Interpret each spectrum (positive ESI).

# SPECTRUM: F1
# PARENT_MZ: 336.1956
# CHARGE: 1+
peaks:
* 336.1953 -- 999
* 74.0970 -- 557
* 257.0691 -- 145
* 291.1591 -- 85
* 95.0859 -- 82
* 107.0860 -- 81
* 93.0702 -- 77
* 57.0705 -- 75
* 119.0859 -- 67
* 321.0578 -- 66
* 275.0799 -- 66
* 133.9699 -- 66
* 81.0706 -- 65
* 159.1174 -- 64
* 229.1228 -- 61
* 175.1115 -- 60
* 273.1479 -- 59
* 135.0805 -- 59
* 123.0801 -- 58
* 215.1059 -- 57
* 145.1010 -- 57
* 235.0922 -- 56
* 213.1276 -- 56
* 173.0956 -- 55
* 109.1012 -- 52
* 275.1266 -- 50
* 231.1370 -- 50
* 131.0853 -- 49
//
Tentative formulas, best first: C22H26NO2+, score 0.73. If right, neutral C22H25NO2, [M+H]+. Assuming C22H26NO2+: main product ions: 229.1228 C15H17O2+, 213.1276 C15H17O+, 175.1115 C12H15O+, 173.0956 C12H13O+, 159.1174 C12H15+, 145.1010 C11H13+, 135.0805 C9H11O+, 131.0853 C10H11+, 123.0801 C8H11O+, 119.0859 C9H11+, 109.1012 C8H13+, 107.0860 C8H11+, 95.0859 C7H11+, 93.0702 C7H9+, 81.0706 C6H9+, 74.0970 C4H12N+, 57.0705 C4H9+. Observed at 240 s.

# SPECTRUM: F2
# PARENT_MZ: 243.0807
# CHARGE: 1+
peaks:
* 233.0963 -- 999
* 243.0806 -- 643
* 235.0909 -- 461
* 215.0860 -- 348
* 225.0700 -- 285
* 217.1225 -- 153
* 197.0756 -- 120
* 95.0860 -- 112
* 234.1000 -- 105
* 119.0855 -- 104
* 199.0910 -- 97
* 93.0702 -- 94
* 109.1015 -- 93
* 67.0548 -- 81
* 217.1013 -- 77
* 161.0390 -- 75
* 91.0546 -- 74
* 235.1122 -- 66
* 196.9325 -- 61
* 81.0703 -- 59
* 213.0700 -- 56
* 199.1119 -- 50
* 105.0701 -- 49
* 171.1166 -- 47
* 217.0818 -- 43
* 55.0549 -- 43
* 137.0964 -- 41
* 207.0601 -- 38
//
Neutral losses: H2O to 225.0700, CO to 215.0860, CH2O2 to 197.0756. Fragments with one fitting formula: 119.0855 C9H11+, 109.1015 C8H13+, 95.0860 C7H11+, 93.0702 C7H9+, 91.0546 C7H7+, 81.0703 C6H9+, 67.0548 C5H7+. Observed at 242 s.

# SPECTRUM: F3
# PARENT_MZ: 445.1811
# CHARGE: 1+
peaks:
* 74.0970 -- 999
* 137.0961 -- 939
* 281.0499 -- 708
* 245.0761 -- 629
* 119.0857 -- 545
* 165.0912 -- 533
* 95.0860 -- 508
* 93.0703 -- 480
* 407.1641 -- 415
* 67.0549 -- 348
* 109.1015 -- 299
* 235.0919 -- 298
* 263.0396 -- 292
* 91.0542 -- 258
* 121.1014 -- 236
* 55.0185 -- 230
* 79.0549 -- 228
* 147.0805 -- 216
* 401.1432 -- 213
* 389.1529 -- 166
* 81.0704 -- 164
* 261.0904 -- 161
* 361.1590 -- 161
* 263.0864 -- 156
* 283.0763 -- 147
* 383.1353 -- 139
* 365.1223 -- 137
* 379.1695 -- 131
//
Fragments with one fitting formula: 147.0805 C10H11O+, 137.0961 C9H13O+, 119.0857 C9H11+, 109.1015 C8H13+, 95.0860 C7H11+, 93.0703 C7H9+, 91.0542 C7H7+, 81.0704 C6H9+, 74.0970 C4H12N+. Often a marker: 91.0542 (benzyl or tropylium); isomers are possible. Observed at 242 s.

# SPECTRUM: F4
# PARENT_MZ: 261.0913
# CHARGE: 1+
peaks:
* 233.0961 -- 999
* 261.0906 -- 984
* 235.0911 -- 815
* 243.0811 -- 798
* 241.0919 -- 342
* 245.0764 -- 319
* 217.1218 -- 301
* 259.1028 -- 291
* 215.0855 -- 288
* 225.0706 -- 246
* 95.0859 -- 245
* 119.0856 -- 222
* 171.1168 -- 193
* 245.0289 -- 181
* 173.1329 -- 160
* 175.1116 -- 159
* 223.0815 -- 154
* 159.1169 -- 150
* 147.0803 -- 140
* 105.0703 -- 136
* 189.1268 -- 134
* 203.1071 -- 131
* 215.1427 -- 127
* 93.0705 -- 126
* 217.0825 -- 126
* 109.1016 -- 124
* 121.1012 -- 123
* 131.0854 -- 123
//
Neutral losses: H2O to 243.0811, CO to 233.0961, 2 H2O to 225.0706, CH2O2 to 215.0855. Fragments with one fitting formula: 119.0856 C9H11+, 109.1016 C8H13+, 105.0703 C8H9+, 95.0859 C7H11+, 93.0705 C7H9+. Observed at 243 s.

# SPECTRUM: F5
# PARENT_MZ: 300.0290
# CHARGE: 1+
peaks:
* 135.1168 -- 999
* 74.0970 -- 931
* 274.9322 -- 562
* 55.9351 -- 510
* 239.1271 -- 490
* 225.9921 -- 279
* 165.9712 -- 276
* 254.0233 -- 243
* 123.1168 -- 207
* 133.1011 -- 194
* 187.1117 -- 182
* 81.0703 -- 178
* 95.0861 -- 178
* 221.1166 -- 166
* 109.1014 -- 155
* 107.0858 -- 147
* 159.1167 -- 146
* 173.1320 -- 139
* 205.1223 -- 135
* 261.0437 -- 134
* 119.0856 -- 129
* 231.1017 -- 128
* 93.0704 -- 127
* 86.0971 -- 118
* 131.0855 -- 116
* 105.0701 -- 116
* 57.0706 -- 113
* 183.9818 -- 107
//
Neutral losses: CH2O2 to 254.0233. Fragments with one fitting formula: 105.0701 C8H9+, 95.0861 C7H11+, 93.0704 C7H9+, 81.0703 C6H9+, 74.0970 C4H12N+. Observed at 243 s.

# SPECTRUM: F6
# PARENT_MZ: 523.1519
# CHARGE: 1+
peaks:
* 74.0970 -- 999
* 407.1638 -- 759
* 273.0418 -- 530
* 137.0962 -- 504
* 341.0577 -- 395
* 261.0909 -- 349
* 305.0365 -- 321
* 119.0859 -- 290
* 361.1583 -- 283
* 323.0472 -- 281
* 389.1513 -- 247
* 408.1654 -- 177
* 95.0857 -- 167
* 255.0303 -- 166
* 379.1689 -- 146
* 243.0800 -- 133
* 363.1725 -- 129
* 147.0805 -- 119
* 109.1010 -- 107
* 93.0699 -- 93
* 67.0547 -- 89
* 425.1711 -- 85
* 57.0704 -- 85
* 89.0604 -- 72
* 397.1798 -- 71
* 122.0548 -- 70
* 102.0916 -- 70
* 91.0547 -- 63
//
Fragments with one fitting formula: 137.0962 C9H13O+, 119.0859 C9H11+, 109.1010 C8H13+, 102.0916 C5H12NO+, 95.0857 C7H11+, 93.0699 C7H9+, 91.0547 C7H7+, 89.0604 C4H9O2+, 74.0970 C4H12N+, 67.0547 C5H7+, 57.0704 C4H9+. Observed at 243 s.

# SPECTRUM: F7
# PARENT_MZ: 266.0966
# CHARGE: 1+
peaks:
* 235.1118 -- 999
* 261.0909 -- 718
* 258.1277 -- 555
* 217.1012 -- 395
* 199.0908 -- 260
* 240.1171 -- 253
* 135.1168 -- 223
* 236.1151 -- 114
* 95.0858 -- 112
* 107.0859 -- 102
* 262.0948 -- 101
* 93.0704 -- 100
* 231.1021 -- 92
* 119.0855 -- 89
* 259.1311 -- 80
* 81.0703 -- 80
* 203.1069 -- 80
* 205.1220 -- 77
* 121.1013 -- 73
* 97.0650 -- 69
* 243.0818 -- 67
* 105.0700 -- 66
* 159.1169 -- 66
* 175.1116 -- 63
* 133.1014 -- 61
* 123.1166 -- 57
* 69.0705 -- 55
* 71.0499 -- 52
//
Fragments with one fitting formula: 135.1168 C10H15+, 123.1166 C9H15+, 119.0855 C9H11+, 107.0859 C8H11+, 105.0700 C8H9+, 97.0650 C6H9O+, 95.0858 C7H11+, 93.0704 C7H9+, 81.0703 C6H9+, 69.0705 C5H9+. Observed at 244 s.

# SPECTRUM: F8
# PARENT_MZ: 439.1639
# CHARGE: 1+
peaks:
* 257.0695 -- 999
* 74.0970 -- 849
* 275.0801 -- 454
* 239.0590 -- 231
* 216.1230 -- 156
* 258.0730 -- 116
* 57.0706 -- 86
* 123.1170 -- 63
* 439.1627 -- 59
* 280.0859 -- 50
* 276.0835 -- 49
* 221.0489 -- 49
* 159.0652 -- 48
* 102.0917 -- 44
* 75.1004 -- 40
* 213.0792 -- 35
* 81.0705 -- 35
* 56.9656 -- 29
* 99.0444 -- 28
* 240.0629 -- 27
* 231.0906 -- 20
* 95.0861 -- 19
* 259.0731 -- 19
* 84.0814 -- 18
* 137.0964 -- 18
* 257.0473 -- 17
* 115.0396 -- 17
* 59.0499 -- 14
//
Fragments with one fitting formula: 123.1170 C9H15+, 74.0970 C4H12N+. Tentative formulas, best first: C19H27N4O6S+, score 0.15. Observed at 244 s.

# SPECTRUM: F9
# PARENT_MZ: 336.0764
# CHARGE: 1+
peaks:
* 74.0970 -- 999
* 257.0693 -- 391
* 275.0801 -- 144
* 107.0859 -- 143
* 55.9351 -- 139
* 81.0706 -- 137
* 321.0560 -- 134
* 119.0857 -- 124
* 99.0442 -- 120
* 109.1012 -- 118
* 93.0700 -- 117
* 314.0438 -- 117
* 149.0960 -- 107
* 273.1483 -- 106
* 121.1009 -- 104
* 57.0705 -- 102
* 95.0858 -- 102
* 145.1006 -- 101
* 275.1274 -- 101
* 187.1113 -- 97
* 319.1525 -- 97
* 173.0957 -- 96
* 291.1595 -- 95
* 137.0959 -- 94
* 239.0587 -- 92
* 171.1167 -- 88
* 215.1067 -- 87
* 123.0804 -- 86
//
Fragments with one fitting formula: 149.0960 C10H13O+, 137.0959 C9H13O+, 123.0804 C8H11O+, 119.0857 C9H11+, 109.1012 C8H13+, 107.0859 C8H11+, 99.0442 C5H7O2+, 95.0858 C7H11+, 93.0700 C7H9+, 74.0970 C4H12N+, 57.0705 C4H9+. Observed at 245 s.

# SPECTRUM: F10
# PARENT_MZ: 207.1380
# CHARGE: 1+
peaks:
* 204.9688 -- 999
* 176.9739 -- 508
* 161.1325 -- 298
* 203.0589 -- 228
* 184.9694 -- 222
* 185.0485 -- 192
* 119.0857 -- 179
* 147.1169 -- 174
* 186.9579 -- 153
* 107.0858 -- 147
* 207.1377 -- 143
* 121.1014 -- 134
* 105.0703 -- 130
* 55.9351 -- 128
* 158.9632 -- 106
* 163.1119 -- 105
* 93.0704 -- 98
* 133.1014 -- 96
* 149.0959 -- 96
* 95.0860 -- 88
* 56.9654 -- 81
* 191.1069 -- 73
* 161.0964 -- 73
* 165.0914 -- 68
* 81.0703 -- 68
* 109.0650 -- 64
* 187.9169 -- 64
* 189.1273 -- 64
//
Ion formula probably C13H19O2+. Much of the strong signal is not assigned to this ion. Observed at 245 s.

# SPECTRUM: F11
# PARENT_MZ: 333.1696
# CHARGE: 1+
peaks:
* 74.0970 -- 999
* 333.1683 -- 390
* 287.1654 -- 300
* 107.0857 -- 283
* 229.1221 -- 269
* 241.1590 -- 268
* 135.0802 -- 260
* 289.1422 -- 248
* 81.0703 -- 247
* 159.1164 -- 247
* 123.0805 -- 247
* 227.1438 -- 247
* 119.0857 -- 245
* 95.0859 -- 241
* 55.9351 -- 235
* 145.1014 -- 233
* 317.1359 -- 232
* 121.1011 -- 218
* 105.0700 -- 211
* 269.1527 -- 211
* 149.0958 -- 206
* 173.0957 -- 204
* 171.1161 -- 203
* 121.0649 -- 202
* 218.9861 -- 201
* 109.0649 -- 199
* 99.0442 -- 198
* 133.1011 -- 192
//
Ion formula probably C19H25O5+. Observed at 245 s.
Peak assignments: 81.0703 C6H9+; 95.0859 C7H11+; 99.0442 C5H7O2+; 105.0700 C8H9+; 107.0857 C8H11+; 109.0649 C7H9O+; 119.0857 C9H11+; 121.0649 C8H9O+; 123.0805 C8H11O+; 135.0802 C9H11O+; 145.1014 C11H13+; 149.0958 C10H13O+; 159.1164 C12H15+; 173.0957 C12H13O+; 227.1438 C16H19O+; 229.1221 C15H17O2+; 241.1590 C17H21O+; 287.1654 C18H23O3+; 333.1683 precursor

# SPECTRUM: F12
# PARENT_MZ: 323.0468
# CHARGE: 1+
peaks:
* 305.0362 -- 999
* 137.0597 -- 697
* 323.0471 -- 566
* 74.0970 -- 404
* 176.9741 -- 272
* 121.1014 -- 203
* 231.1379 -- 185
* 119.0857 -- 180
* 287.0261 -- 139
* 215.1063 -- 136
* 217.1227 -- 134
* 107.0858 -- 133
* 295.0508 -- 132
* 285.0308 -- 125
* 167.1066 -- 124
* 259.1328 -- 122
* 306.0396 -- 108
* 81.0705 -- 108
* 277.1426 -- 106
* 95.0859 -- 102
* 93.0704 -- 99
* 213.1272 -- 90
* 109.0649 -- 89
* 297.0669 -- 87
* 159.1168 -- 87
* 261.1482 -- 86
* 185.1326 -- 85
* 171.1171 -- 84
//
Neutral losses: H2O to 305.0362, 2 H2O to 287.0261. Fragments with one fitting formula: 119.0857 C9H11+, 109.0649 C7H9O+, 107.0858 C8H11+, 95.0859 C7H11+, 93.0704 C7H9+, 74.0970 C4H12N+. Observed at 245 s.

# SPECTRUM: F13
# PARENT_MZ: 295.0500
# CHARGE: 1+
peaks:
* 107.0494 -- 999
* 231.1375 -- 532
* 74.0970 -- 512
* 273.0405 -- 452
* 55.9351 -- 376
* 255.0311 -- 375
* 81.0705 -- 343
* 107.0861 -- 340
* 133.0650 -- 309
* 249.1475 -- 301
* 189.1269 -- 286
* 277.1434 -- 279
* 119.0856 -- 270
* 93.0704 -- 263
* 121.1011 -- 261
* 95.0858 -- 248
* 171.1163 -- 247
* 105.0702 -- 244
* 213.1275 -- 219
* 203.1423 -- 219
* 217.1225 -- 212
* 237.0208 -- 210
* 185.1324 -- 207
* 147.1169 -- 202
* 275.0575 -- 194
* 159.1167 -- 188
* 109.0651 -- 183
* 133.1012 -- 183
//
Fragments with one fitting formula: 119.0856 C9H11+, 109.0651 C7H9O+, 107.0861 C8H11+, 107.0494 C7H7O+, 105.0702 C8H9+, 95.0858 C7H11+, 93.0704 C7H9+, 81.0705 C6H9+, 74.0970 C4H12N+. Observed at 248 s.

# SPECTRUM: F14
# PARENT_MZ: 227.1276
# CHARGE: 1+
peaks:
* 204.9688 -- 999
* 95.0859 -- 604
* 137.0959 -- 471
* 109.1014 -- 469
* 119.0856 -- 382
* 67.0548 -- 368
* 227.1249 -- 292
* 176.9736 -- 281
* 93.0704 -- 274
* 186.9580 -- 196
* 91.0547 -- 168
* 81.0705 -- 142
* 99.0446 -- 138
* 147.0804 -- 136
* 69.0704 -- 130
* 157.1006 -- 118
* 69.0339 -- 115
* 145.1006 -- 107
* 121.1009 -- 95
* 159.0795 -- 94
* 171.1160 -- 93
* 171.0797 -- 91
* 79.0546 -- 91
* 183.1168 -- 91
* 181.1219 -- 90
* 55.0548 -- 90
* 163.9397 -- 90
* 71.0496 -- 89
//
Ion formula C12H19O4+; adduct and structure open. Observed at 250 s.
Peak assignments: 55.0548 C4H7+; 67.0548 C5H7+; 69.0339 C4H5O+; 69.0704 C5H9+; 71.0496 C4H7O+; 79.0546 C6H7+; 81.0705 C6H9+; 91.0547 C7H7+; 93.0704 C7H9+; 95.0859 C7H11+; 99.0446 C5H7O2+; 109.1014 C8H13+; 119.0856 C9H11+; 137.0959 C9H13O+; 145.1006 C11H13+; 147.0804 C10H11O+; 181.1219 C11H17O2+

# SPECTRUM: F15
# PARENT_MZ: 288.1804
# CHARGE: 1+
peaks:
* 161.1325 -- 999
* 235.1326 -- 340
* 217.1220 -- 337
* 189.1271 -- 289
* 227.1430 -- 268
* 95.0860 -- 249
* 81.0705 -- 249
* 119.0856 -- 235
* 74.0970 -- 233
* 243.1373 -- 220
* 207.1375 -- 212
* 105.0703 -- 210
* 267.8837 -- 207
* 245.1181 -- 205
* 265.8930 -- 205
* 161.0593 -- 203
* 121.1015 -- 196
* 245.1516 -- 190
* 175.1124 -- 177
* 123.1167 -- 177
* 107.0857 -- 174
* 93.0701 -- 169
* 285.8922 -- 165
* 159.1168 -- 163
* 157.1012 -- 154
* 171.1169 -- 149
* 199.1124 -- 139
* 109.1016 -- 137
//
Ion formula probably C14H26NO5+. Observed at 251 s.
Peak assignments: 74.0970 C4H12N+; 81.0705 C6H9+; 93.0701 C7H9+; 95.0860 C7H11+; 105.0703 C8H9+; 107.0857 C8H11+; 109.1016 C8H13+; 119.0856 C9H11+; 123.1167 C9H15+; 157.1012 C12H13+; 159.1168 C12H15+; 161.1325 C12H17+; 171.1169 C13H15+; 175.1124 C12H15O+; 189.1271 C13H17O+; 199.1124 C14H15O+; 207.1375 C13H19O2+; 217.1220 C14H17O2+; 235.1326 C14H19O3+

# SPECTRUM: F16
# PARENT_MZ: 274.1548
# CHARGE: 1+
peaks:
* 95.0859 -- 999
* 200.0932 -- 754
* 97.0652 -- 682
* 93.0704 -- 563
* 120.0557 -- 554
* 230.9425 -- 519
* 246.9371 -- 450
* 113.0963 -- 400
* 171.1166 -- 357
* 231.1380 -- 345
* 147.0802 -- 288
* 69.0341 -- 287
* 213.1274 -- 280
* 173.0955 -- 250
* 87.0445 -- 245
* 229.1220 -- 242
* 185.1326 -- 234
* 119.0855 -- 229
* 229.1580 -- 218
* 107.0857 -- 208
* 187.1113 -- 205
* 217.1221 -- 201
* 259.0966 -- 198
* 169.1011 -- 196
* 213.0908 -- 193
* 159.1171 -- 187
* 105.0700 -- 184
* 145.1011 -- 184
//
Ion formula probably C15H20N3O2+. The call may need more than this one scan. Observed at 254 s.
Peak assignments: 69.0341 C4H5O+; 87.0445 C4H7O2+; 93.0704 C7H9+; 95.0859 C7H11+; 97.0652 C6H9O+; 105.0700 C8H9+; 107.0857 C8H11+; 113.0963 C7H13O+; 119.0855 C9H11+; 120.0557 C6H6N3+; 145.1011 C11H13+; 147.0802 C10H11O+; 159.1171 C12H15+; 169.1011 C13H13+; 171.1166 C13H15+; 173.0955 C12H13O+; 185.1326 C14H17+; 187.1113 C13H15O+; 213.0908 C14H13O2+; 217.1221 C14H17O2+; 229.1580 C14H19N3+•

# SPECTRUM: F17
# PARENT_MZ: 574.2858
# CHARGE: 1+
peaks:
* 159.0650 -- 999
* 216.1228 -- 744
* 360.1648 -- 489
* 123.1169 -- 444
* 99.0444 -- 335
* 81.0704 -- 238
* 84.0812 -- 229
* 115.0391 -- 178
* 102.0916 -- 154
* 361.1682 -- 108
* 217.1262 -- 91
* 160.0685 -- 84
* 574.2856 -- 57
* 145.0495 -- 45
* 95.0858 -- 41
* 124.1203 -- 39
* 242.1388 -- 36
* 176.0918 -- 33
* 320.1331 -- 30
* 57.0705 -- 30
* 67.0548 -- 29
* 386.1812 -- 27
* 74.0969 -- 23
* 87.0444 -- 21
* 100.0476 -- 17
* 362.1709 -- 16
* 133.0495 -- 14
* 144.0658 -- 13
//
Ion formula probably C27H44NO12+. Observed at 258 s.
Peak assignments: 81.0704 C6H9+; 84.0812 C5H10N+; 95.0858 C7H11+; 99.0444 C5H7O2+; 102.0916 C5H12NO+; 115.0391 C5H7O3+; 123.1169 C9H15+; 145.0495 C6H9O4+; 159.0650 C7H11O4+; 216.1228 C10H18NO4+; 574.2856 precursor

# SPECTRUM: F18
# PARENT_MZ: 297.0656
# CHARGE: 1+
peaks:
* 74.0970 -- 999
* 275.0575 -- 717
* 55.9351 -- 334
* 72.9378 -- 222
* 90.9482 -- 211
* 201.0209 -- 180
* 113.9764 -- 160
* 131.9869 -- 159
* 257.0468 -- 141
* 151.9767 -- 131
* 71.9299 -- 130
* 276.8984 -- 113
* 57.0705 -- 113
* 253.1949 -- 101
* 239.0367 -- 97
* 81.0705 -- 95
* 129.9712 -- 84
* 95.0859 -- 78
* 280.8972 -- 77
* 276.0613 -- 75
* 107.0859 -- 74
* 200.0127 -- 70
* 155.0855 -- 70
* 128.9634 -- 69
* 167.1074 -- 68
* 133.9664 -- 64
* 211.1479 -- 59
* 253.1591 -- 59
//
Fragments with one fitting formula: 155.0855 C12H11+, 107.0859 C8H11+, 95.0859 C7H11+, 74.0970 C4H12N+. Observed at 259 s.

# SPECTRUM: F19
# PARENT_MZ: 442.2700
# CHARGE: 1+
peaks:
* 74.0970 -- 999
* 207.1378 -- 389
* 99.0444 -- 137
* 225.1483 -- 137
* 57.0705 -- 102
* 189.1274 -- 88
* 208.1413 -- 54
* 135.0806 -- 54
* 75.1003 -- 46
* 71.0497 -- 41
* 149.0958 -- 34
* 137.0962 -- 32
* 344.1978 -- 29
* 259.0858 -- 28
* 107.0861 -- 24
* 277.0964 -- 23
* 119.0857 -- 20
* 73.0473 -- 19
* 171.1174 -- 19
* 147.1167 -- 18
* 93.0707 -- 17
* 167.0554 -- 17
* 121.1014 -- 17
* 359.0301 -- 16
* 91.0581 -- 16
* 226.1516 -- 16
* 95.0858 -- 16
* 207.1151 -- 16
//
Fragments with one fitting formula: 135.0806 C9H11O+, 99.0444 C5H7O2+, 74.0970 C4H12N+. Tentative formulas, best first: C25H36N3O4+, score 0.45. Observed at 259 s.

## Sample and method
Source given for the study: environmental samples
Acquired on: Q Exactive HF
Preparation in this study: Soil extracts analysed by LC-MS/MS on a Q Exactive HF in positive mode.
Method: positive mode LC-MS/MS, Q Exactive HF
Setting: forest
Material: forest soil
Data set: Tuebingen Forest Soil Meta-Metabolome
Repository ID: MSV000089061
